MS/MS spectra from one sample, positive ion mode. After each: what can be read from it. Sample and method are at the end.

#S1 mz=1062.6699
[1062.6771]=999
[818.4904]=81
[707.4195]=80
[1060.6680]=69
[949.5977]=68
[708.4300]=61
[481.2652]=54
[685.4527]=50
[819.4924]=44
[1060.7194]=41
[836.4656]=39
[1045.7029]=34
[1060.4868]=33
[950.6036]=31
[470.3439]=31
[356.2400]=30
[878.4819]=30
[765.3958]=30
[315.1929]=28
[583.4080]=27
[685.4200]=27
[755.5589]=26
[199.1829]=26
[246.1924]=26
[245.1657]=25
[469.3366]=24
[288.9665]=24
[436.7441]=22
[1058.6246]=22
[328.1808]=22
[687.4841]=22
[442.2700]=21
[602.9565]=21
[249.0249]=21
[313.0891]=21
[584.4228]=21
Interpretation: Likely formula C52H93N7O14 ([M+Na]+, ion C52H93N7NaO14+). Likely class: Carboxylic acids and derivatives. Another ion of the same compound would help confirm this. (p = 0.89). Observed at 6.9 min.

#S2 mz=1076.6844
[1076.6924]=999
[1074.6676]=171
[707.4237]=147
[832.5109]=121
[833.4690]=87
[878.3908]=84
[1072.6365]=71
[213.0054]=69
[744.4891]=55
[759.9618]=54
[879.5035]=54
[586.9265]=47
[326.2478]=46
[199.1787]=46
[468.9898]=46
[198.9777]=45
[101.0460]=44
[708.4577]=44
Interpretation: Composition C53H95N7NaO14+; not identified further. Likely class: Carboxylic acids and derivatives. Another ion of the same compound would help confirm this. (p = 0.97). Observed at 7.1 min.

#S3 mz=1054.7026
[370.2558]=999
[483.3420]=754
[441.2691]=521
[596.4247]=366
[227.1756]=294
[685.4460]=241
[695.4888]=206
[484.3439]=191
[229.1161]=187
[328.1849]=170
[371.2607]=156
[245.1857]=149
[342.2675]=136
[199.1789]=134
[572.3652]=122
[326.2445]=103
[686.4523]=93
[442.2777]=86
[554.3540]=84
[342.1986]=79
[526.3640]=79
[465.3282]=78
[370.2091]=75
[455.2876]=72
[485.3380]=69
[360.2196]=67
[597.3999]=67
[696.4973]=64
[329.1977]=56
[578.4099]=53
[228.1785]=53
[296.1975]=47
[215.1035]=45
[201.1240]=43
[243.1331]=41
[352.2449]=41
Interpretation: Fragments: 326.2445 C17H32N3O3+, 245.1857 C12H25N2O3+, 229.1161 C5H17N4O6+, 227.1756 C12H23N2O2+. [M+H]+ of C53H95N7O14; a weak lead is CCC(C)CCCCCCCCC(O)CC(=O)NC(CCC(=O)O)C(=O)NC(CC(C)C)C(=O)NC(CC(C)C)C(=O)NC(C(=O)NC(CC(=O)O)C(=O)NC(CC(C)C)C(=O)NC(CC(C)C)C(=O)O)C(C)C or something close to it. Likely class: Carboxylic acids and derivatives. (p = 0.52). Observed at 7.1 min.
Candidates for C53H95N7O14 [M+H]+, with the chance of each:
- Gageostatin B, CCC(C)CC(C)CCCCCC(O)CC(=O)NC(CCC(=O)O)C(=O)NC(CC(C)C)C(=O)NC(CC(C)C)C(=O)NC(C(=O)NC(CC(=O)O)C(=O)NC(CC(C)C)C(=O)NC(CC(C)C)C(=O)O)C(C)C (0.10)
- CCC(C)CCCCCCCCC(O)CC(=O)NC(CCC(=O)O)C(=O)NC(CC(C)C)C(=O)NC(CC(C)C)C(=O)NC(C(=O)NC(CC(=O)O)C(=O)NC(CC(C)C)C(=O)NC(CC(C)C)C(=O)O)C(C)C (0.09)
- CC(C)CCCCCCCCCC(O)CC(=O)NC(CCC(=O)O)C(=O)NC(CC(C)C)C(=O)NC(CC(C)C)C(=O)NC(C(=O)NC(CC(=O)O)C(=O)NC(CC(C)C)C(=O)NC(CC(C)C)C(=O)O)C(C)C (0.08)
- something else (0.73)

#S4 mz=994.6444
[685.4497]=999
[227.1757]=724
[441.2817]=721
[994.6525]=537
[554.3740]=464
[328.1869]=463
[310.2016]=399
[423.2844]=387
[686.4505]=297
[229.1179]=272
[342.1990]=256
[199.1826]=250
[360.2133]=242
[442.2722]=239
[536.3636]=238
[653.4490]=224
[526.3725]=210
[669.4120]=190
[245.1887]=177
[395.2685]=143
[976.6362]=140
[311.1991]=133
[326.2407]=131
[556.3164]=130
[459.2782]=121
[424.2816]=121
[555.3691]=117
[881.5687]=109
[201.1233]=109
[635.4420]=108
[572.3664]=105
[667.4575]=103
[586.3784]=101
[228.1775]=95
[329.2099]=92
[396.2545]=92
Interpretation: Losses from the precursor: H2O to 976.6362. Fragments: 229.1179 C10H17N2O4+, 227.1757 C12H23N2O2+, 199.1826 C11H23N2O+. [M+H]+ of C50H87N7O13; a weak lead is Lipopeptide NO, CC(C)CCCCCCC1CC(=O)NC(CCC(=O)O)C(=O)NC(CC(C)C)C(=O)NC(CC(C)C)C(=O)NC(C(C)C)C(=O)NC(CC(=O)O)C(=O)NC(CC(C)C)C(=O)NC(CC(C)C)C(=O)O1 or something close to it. Likely class: Peptidomimetics. (p = 0.52). Observed at 7.2 min.
Candidates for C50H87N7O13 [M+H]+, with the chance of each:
- Lipopeptide NO, CC(C)CCCCCCC1CC(=O)NC(CCC(=O)O)C(=O)NC(CC(C)C)C(=O)NC(CC(C)C)C(=O)NC(C(C)C)C(=O)NC(CC(=O)O)C(=O)NC(CC(C)C)C(=O)NC(CC(C)C)C(=O)O1 (0.07)
- CCCCCCCCCC1CC(=O)NC(CCC(=O)O)C(=O)NC(CC(C)C)C(=O)NC(CC(C)C)C(=O)NC(C(C)C)C(=O)NC(CC(=O)O)C(=O)NC(CC(C)C)C(=O)NC(CC(C)C)C(=O)O1 (0.03)
- something else (0.90)

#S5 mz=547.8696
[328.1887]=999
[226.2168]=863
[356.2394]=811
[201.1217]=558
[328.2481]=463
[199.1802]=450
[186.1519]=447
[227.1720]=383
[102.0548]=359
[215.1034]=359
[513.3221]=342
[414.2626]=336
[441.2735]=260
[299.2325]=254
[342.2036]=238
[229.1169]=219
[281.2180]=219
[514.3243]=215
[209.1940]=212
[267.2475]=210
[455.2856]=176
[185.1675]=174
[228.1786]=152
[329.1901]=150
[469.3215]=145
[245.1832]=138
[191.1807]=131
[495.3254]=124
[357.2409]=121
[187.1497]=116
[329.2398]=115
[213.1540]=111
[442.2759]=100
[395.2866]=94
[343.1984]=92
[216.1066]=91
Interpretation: Small ions: 102.0548 C4H8NO2+. No confident formula. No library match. Observed at 7.2 min.

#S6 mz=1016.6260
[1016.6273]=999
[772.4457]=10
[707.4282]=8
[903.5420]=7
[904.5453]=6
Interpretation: [M+Na]+ of C50H87N7O13; a weak lead is Lipopeptide NO, CC(C)CCCCCCC1CC(=O)NC(CCC(=O)O)C(=O)NC(CC(C)C)C(=O)NC(CC(C)C)C(=O)NC(C(C)C)C(=O)NC(CC(=O)O)C(=O)NC(CC(C)C)C(=O)NC(CC(C)C)C(=O)O1 or something close to it. Likely class: Peptidomimetics. Another ion of the same compound would help confirm this. (p = 0.52). Observed at 7.2 min.

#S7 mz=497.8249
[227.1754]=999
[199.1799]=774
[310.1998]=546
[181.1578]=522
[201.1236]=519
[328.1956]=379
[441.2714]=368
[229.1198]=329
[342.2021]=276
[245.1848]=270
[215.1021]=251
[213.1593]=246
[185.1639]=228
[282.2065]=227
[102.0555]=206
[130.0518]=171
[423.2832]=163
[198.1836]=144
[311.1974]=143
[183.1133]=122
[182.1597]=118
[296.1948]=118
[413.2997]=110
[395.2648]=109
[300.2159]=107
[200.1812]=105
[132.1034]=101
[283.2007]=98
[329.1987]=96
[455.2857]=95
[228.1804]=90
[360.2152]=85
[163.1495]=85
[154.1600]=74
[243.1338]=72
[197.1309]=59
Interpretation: Small ions: 163.1495 C12H19+, 154.1600 C10H20N+, 132.1034 C6H14NO2+, 102.0555 C4H8NO2+. No confident formula. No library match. Observed at 7.2 min.

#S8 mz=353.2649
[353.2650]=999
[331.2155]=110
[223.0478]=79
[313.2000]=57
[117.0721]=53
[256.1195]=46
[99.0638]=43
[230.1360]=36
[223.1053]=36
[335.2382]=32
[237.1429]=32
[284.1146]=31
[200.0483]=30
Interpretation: Best ion formula, uncertain: C19H38NaO4+. Another ion of the same compound would help confirm this. Observed at 7.3 min.

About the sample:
Sample origin: Bacillus subtilis
Acquired on: maXis
Strain: EA-CB0015
Genotype: morphotype S
Project: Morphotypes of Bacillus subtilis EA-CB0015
Tags: Bacillus subtilis, Morphotype B. subtilis
Repository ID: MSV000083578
